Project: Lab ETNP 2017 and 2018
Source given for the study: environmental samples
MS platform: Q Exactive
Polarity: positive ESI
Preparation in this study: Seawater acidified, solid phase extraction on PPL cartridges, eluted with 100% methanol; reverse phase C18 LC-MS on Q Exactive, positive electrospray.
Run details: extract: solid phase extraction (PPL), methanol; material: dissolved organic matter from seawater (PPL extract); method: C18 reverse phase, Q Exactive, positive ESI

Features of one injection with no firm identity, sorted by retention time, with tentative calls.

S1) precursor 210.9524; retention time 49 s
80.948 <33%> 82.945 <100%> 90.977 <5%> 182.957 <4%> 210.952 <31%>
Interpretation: Reads as inorganic or metal-containing ion.

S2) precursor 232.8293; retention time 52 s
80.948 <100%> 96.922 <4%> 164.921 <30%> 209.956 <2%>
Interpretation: Reads as inorganic or metal-containing ion.

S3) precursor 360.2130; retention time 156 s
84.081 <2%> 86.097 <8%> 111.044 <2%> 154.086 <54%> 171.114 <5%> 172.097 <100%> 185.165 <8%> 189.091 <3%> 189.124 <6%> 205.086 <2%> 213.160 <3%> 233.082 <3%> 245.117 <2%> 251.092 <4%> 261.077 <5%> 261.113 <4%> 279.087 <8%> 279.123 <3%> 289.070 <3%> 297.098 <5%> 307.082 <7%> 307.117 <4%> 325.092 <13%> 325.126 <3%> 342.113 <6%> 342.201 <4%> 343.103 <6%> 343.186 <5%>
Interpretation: Tentative composition C16H30N3O6+.

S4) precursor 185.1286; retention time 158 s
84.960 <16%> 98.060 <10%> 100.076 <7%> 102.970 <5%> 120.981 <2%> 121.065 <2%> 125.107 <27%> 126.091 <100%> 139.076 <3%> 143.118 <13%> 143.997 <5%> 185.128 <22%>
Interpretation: Mass differences fit C2H2O to 143.118, C2H4O2 to 125.107. Ion C9H17N2O2+, likely [M+H]+ of C9H16N2O2; structure open.
Possible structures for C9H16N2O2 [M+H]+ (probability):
- N-[3-(2-oxopyrrolidin-1-yl)propyl]acetamide, CC(=O)NCCCN1CCCC1=O: 41%
- other: 59%

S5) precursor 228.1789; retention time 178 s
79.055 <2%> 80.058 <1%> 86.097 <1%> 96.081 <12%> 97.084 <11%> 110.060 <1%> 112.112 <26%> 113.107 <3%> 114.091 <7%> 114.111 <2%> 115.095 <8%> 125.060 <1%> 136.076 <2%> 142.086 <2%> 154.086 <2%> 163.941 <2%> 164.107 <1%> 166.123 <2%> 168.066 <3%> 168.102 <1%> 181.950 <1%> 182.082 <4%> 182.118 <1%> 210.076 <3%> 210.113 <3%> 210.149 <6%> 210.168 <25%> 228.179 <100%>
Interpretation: Mass differences fit H2O to 210.168. Ion formula C12H23N2O2+; adduct and structure open. What was isolated is the M+1 isotope of that ion.

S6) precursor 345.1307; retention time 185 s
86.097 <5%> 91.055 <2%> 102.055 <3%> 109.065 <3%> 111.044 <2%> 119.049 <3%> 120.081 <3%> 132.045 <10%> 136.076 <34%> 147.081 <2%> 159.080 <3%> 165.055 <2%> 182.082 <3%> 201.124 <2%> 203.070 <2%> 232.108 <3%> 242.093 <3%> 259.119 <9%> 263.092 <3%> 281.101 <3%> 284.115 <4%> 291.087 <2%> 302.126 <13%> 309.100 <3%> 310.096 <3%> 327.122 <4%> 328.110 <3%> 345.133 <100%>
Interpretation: Likely calcium adduct ion: CaC11H26N2O6Na+.

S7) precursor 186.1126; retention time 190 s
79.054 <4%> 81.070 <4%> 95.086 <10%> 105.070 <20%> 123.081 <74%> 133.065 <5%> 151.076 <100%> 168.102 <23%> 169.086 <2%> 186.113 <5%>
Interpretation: Mass differences fit H2O to 168.102, H2O + NH3 to 151.076. Ion formula C9H16NO3+; adduct and structure open. This scan alone may not settle the call.

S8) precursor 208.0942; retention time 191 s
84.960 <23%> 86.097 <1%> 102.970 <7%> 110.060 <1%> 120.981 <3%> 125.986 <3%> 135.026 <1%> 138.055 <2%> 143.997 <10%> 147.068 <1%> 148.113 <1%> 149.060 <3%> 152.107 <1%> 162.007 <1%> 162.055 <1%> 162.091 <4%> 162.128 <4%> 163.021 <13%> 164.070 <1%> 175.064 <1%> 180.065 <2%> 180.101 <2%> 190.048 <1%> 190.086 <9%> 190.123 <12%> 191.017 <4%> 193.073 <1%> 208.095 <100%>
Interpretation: Low-mass fragments fit 138.055 C7H8NO2+, 86.097 C5H12N+. No confident formula. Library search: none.

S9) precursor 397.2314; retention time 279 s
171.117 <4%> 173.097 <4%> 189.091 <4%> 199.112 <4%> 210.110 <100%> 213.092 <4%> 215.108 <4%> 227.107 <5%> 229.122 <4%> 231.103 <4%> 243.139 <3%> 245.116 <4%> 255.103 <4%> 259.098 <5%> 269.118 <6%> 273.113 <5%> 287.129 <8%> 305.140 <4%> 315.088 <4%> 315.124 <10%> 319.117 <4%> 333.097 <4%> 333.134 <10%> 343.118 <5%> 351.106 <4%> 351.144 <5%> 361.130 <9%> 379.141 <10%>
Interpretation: Tentative composition C18H34N2NaO6+.

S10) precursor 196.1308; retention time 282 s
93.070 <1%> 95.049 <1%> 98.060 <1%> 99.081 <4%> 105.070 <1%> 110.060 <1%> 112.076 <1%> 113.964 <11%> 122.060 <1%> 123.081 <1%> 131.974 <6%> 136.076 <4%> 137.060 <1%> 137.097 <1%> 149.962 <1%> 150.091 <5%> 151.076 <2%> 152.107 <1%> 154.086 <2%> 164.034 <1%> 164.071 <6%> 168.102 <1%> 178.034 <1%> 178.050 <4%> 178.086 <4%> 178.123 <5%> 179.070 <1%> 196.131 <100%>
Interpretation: Ion formula C9H19NNaO2+; adduct and structure open. Another ion of the same compound would help confirm this.

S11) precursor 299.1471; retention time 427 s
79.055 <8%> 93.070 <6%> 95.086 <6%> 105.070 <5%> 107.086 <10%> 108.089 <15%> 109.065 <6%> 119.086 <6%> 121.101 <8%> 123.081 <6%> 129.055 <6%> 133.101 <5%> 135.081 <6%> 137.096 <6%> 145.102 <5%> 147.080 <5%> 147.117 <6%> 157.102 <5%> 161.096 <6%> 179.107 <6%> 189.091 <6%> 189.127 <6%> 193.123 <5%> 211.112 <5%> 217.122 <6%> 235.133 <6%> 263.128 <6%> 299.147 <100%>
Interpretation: Low-mass fragments fit 121.101 C9H13+, 107.086 C8H11+, 79.055 C6H7+. No confident formula. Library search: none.

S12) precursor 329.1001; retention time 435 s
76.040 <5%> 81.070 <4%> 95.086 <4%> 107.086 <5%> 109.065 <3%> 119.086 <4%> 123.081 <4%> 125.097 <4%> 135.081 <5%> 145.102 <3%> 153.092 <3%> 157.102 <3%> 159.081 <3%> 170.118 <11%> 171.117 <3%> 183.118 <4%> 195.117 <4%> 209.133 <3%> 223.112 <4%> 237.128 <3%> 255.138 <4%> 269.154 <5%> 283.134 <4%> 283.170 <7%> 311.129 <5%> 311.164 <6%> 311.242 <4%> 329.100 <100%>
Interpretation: Low-mass fragments fit 170.118 C9H16NO2+, 135.081 C9H11O+, 76.040 C2H6NO2+. No confident formula. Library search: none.

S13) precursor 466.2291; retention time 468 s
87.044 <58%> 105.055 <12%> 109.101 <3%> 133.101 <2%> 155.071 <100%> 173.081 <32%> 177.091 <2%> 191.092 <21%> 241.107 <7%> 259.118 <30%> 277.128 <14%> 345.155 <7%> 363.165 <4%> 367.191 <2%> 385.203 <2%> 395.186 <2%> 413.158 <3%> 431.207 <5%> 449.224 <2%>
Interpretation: [M+NH4]+ of C20H32O11, probably CC(O)CC(=O)OC(C)CC(=O)OC(C)CC(=O)OC(C)CC(=O)OC(C)CC(=O)O. Class: Carboxylic acids and derivatives.
Possible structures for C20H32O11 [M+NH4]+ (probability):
- CC(O)CC(=O)OC(C)CC(=O)OC(C)CC(=O)OC(C)CC(=O)OC(C)CC(=O)O: 73%
- other: 27%

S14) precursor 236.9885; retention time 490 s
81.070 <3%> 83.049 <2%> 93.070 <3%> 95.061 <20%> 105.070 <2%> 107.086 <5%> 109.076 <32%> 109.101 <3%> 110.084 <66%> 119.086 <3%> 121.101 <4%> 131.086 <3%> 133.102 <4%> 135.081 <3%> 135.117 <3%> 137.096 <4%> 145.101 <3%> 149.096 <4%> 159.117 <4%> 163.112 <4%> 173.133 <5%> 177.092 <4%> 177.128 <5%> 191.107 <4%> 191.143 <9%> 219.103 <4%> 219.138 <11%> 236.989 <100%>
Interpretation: No confident formula. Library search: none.

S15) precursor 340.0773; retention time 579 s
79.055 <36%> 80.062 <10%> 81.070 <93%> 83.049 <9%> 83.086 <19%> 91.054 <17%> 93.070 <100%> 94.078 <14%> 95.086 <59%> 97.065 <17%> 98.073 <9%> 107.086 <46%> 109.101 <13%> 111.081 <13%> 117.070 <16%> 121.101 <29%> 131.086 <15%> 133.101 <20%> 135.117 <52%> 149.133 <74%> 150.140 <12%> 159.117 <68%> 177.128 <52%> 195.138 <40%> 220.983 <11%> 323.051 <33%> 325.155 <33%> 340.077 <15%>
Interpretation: Mass differences fit NH3 to 323.051. Low-mass fragments fit 95.086 C7H11+, 93.070 C7H9+, 81.070 C6H9+. Formula candidates: C16H19ClNO3S+ (score 0.44, explains 95%). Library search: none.

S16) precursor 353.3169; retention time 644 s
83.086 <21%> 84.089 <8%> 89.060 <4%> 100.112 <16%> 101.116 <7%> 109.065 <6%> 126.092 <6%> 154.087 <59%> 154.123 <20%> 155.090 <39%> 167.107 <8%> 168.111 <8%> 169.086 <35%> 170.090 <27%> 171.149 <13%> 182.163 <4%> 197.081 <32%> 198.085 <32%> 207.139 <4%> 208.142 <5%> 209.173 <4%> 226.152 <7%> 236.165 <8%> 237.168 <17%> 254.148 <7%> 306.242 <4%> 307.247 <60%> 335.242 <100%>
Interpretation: Low-mass fragments fit 154.123 C9H16NO+, 154.087 C8H12NO2+, 83.086 C6H11+. No confident formula. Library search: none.

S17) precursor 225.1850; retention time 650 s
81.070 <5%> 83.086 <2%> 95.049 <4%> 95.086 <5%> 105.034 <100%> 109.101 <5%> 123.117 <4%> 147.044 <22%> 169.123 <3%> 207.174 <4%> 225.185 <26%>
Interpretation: Tentative composition C14H25O2+.

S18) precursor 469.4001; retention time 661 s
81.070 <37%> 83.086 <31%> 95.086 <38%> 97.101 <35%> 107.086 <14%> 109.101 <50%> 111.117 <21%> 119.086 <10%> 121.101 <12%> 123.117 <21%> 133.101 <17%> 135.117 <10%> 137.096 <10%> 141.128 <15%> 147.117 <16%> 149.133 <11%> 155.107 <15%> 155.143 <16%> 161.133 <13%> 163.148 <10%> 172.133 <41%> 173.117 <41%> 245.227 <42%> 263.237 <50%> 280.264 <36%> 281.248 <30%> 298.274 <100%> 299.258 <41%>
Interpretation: Low-mass fragments fit 173.117 C9H17O3+, 172.133 C9H18NO2+, 109.101 C8H13+. Formula candidates: C27H53N2O4+ (score 0.86, explains 100%). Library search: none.

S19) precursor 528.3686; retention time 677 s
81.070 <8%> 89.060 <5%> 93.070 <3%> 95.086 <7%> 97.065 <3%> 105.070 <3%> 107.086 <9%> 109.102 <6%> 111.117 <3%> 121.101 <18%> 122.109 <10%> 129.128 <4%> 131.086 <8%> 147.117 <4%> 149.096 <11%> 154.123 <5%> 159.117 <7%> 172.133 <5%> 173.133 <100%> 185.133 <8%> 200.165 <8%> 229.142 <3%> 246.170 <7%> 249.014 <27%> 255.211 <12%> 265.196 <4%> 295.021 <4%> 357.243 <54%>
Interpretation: Fragments: 357.243 C23H33O3+, 255.211 C19H27+, 173.133 C13H17+, 121.101 C9H13+. Tentative composition C32H50NO5+.
